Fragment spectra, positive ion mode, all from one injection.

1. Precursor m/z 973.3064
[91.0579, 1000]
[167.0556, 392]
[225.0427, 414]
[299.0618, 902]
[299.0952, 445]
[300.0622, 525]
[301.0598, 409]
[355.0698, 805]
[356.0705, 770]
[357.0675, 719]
No annotation. Observed at 739 s.

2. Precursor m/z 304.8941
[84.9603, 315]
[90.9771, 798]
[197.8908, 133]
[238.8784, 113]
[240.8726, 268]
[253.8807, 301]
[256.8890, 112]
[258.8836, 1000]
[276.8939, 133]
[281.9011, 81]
Likely inorganic or metal-containing ion. A better scan would help confirm this. Estimated probability 0.78. Observed at 785 s.

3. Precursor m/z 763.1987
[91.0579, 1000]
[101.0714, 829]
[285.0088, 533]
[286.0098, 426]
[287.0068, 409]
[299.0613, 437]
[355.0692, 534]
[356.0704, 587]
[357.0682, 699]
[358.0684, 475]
By mass alone: 101.0714 C4H9N2O+. Observed at 740 s.

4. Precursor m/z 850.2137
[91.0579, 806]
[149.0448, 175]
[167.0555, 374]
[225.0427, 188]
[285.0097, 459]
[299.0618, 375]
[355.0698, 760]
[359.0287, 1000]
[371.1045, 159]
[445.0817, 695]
Likely siloxane background ion. Estimated probability 0.95. Observed at 750 s.

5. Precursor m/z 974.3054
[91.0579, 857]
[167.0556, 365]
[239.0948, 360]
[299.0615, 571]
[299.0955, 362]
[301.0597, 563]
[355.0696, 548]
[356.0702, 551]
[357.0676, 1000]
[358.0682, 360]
No confident match or formula. Observed at 740 s.

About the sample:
Acquired on: Q Exactive
Run details: run type: blank; method: C18 reverse phase, Q Exactive
Title: DOM samples from Aruba 2019
